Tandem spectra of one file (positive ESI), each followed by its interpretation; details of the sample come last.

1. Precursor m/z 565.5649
{"mzs": [281.2955, 282.2793, 283.2823, 299.3059, 300.3092, 309.3267, 310.3102, 311.3138, 327.3369, 328.3404], "intensities": [28, 100, 14, 48, 6, 27, 98, 16, 47, 8], "annotation": ["C18H37N2+", "C18H36NO+", "", "C18H39N2O+", "", "C20H41N2+", "C20H40NO+", "", "C20H43N2O+", ""]}
Assignment: Likely N-[2-(hexadecanoylamino)ethyl]octadecanamide, CCCCCCCCCCCCCCCCCC(=O)NCCNC(=O)CCCCCCCCCCCCCCC or a close isomer (C36H72N2O2, [M+H]+). Confidence 0.73. RT = 22.6 min.
Chance of each structure for C36H72N2O2 [M+H]+: 0.73 N-[2-(hexadecanoylamino)ethyl]octadecanamide, CCCCCCCCCCCCCCCCCC(=O)NCCNC(=O)CCCCCCCCCCCCCCC | 0.27 not listed

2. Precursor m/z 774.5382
{"mzs": [120.9660, 164.0082, 184.0733, 185.0768, 186.0776, 307.2993, 463.2218, 611.5400, 633.5214, 731.4985], "intensities": [19, 22, 100, 21, 8, 11, 14, 4, 28, 28], "annotation": ["", "C2H8NNaO4P+", "", "", "", "C21H39O+", "C23H37NaO6P+", "C41H71O3+", "", "C41H73NaO7P+ (C2H5N lost)"]}
Assignment: Ion formula probably C43H78NNaO7P+. Likely class: Glycerophospholipids. This scan alone may not settle the call. Confidence 0.76. RT = 21.7 min

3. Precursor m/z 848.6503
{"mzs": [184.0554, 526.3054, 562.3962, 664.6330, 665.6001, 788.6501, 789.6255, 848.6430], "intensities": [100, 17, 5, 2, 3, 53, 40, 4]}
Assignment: Ion formula probably C50H91NO7P+. This scan alone may not settle the call. Some main peaks are unassigned, so the spectrum may be mixed. RT = 22.5 min

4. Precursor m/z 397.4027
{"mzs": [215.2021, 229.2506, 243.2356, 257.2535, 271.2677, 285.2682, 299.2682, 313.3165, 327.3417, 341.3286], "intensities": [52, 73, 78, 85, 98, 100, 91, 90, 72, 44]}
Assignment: Ion formula probably C26H53O2+. This scan alone may not settle the call. Some main peaks are unassigned, so the spectrum may be mixed. RT = 22.9 min

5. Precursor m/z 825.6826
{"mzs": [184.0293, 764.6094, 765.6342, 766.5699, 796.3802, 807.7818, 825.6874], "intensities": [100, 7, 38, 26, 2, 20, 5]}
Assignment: Composition C48H94N2O6P+; not identified further. This scan alone may not settle the call. RT = 22.7 min

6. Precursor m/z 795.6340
{"mzs": [146.9816, 184.0729, 573.5796, 591.5889, 612.5682, 613.5717, 614.5757, 736.5605, 737.5641, 738.5670], "intensities": [17, 3, 3, 3, 32, 100, 14, 10, 44, 7], "annotation": ["C2H5NaO4P+", "", "", "", "", "", "", "C41H80NNaO6P+ (C3H9N lost)", "", ""]}
Assignment: Ion C44H89N2NaO6P+, likely [M+Na]+ of C44H89N2O6P; structure open. Confidence 0.74. RT = 22.5 min

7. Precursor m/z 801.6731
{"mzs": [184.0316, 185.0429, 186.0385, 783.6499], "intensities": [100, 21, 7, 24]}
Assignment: Probably SM 41:2;O2, C46H91N2O6P, as [M+H]+. What was isolated is the M+2 isotope of that ion. Confidence 0.84. RT = 22.7 min

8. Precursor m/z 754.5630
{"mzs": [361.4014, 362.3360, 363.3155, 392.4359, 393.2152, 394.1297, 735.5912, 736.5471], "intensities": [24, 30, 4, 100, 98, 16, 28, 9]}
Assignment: Ion formula probably C43H79NO7P+. What was isolated is the M+2 isotope of that ion. RT = 21.7 min

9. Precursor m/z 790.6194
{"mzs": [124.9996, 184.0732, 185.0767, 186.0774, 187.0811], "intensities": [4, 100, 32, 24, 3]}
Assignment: Probably PC 36:1, C44H86NO8P, as [M+H]+. What was isolated is the M+2 isotope of that ion. Confidence 0.79. RT = 21.9 min

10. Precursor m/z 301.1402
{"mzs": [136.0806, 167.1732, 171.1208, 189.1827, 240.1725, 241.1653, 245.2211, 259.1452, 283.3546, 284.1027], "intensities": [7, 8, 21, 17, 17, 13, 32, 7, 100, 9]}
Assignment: Ion formula probably C16H22NaO4+. This scan alone may not settle the call. RT = 22.8 min

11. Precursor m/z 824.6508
{"mzs": [184.0528, 538.4871, 763.8319, 764.6073, 765.6214], "intensities": [100, 2, 4, 30, 15], "annotation": ["", "", "", "C46H85O6P+•", ""]}
Assignment: Ion formula probably C48H91NO7P+. Confidence 0.56. RT = 22.9 min

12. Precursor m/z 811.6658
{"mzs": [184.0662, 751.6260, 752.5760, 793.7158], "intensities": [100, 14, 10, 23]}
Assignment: Ion formula probably C47H92N2O6P+. This scan alone may not settle the call. RT = 22.3 min

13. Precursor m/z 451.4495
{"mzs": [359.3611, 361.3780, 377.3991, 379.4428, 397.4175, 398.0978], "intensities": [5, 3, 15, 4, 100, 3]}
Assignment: Ion formula probably C30H59O2+. This ion alone may not settle the call. RT = 22.9 min

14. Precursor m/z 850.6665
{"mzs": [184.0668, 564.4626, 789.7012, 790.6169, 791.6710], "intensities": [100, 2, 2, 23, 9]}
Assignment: Ion formula probably C50H93NO7P+. Some main peaks are unassigned, so the spectrum may be mixed. RT = 22.9 min

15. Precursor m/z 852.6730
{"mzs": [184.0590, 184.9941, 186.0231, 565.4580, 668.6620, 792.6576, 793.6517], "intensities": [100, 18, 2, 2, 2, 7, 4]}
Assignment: Ion formula probably C50H93NO7P+. What was isolated is the M+2 isotope of that ion. RT = 22.7 min

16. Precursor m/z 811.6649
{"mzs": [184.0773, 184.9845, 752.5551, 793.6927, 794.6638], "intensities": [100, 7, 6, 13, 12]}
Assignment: Ion formula probably C47H92N2O6P+. This scan alone may not settle the call. RT = 21.9 min

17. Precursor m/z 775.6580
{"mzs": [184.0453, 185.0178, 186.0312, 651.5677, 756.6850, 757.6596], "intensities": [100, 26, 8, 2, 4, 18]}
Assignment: Ion formula probably C44H90N2O6P+. What was isolated is the M+2 isotope of that ion. RT = 22.5 min

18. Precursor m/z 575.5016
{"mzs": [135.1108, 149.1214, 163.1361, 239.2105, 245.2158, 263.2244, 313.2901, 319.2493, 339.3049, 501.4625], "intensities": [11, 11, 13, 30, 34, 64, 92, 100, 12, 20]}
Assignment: Ion formula probably C37H67O4+. This scan alone may not settle the call. Some main peaks are unassigned, so the spectrum may be mixed. RT = 22.2 min

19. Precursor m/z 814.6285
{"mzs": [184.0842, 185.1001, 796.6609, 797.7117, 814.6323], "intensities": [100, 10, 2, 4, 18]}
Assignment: Composition C46H89NO8P+; not identified further. This scan alone may not settle the call. RT = 22.2 min

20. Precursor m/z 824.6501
{"mzs": [184.0747, 641.5947, 763.5916, 764.5942, 765.5646], "intensities": [100, 5, 9, 62, 38], "annotation": ["C12H10NO+", "", "", "C45H83NO6P+ (C3H8O lost)", ""]}
Assignment: Ion C48H91NO7P+, likely [M+H]+ of C48H90NO7P; structure open. Confidence 0.81. RT = 22.5 min

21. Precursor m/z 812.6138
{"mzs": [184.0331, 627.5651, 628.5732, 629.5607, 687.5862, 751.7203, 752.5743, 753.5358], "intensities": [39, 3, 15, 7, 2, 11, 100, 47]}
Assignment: Composition C46H87NO8P+; not identified further. This scan alone may not settle the call. RT = 21.8 min

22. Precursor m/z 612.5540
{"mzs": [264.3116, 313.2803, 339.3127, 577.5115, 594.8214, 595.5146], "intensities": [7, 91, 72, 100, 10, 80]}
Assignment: Ion formula probably C37H74NO5+. RT = 23.1 min

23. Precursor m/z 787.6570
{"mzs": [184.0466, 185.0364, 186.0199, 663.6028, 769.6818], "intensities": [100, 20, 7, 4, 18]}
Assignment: Ion formula probably C45H90N2O6P+. What was isolated is the M+2 isotope of that ion. RT = 22.2 min

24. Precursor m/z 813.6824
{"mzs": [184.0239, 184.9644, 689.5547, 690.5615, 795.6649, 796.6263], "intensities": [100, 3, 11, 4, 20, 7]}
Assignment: Composition C47H94N2O6P+; not identified further. This scan alone may not settle the call. RT = 22.8 min

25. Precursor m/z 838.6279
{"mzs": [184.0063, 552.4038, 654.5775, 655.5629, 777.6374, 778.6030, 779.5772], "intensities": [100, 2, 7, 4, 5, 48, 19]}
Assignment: Ion formula probably C48H89NO8P+. This scan alone may not settle the call. Confidence 0.70. RT = 22.0 min

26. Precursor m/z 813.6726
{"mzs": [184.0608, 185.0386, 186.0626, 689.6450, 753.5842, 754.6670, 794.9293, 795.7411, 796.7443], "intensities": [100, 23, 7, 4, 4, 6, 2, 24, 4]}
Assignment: Ion formula probably C47H92N2O6P+. What was isolated is the M+2 isotope of that ion. RT = 22.3 min

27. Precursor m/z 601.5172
{"mzs": [95.0853, 97.1010, 109.1012, 121.1012, 123.1169, 135.1170, 263.2373, 527.4832, 545.4937, 601.5197], "intensities": [41, 14, 30, 23, 18, 21, 22, 14, 20, 100], "annotation": ["C7H11+", "C7H13+", "C8H13+", "C9H13+", "C9H15+", "C10H15+", "C18H31O+", "C36H63O2+ (C3H6O2 lost)", "C36H65O3+ (C3H4O lost)", "C39H69O4+ precursor"]}
Assignment: Ion formula probably C39H69O4+. Confidence 0.85. RT = 22.3 min

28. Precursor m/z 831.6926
{"mzs": [184.0383, 802.4283, 813.6672], "intensities": [100, 2, 10], "annotation": ["C11H6NO2+", "", ""]}
Assignment: Ion C47H96N2O7P+, likely [M+H]+ of C47H95N2O7P; structure open. This scan alone may not settle the call. Confidence 0.79. RT = 22.4 min

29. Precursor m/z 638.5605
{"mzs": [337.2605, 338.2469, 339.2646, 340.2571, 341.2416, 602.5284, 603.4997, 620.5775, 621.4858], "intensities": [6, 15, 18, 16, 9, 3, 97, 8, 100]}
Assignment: Ion formula probably C39H74NO5+. What was isolated is the M+2 isotope of that ion. RT = 22.4 min

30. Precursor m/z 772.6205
{"mzs": [184.0285, 504.3961, 508.4387, 631.6036, 711.7004, 712.5844, 713.5899], "intensities": [100, 9, 3, 12, 2, 27, 9], "annotation": ["C8H9O3P+•", "", "", "C42H79O3+", "", "", ""]}
Assignment: Composition C44H87NO7P+; not identified further. Likely class: Glycerophospholipids. This scan alone may not settle the call. Confidence 0.95. RT = 22.6 min

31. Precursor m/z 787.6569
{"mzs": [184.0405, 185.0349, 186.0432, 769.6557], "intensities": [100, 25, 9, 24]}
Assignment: Ion formula probably C45H90N2O6P+. What was isolated is the M+2 isotope of that ion. RT = 21.8 min

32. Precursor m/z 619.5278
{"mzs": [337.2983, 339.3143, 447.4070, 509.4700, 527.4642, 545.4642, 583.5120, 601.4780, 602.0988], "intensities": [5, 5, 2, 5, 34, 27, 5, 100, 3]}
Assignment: Composition C39H71O5+; not identified further. This scan alone may not settle the call. Some main peaks are unassigned, so the spectrum may be mixed. RT = 22.3 min

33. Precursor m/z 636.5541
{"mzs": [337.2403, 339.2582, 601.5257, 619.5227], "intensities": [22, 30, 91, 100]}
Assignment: Ion formula probably C39H74NO5+. This scan alone may not settle the call. RT = 22.5 min

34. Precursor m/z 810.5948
{"mzs": [146.9817, 184.0733, 265.2522, 467.2535, 605.5502, 627.5314, 751.5236, 810.5981], "intensities": [100, 42, 2, 7, 55, 89, 28, 11], "annotation": ["C2H5NaO4P+", "", "", "C23H41NaO6P+", "", "", "C41H77NaO8P+ (C3H9N lost)", "C44H86NNaO8P+ precursor"]}
Assignment: Composition C44H86NNaO8P+; not identified further. This scan alone may not settle the call. Confidence 0.92. RT = 21.9 min

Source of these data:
Sample origin: Homo sapiens
This injection: extract: modified Folch chloroform/methanol; material: plasma; method: LC-MS positive mode, Orbitrap Velos, CSH column
Dataset: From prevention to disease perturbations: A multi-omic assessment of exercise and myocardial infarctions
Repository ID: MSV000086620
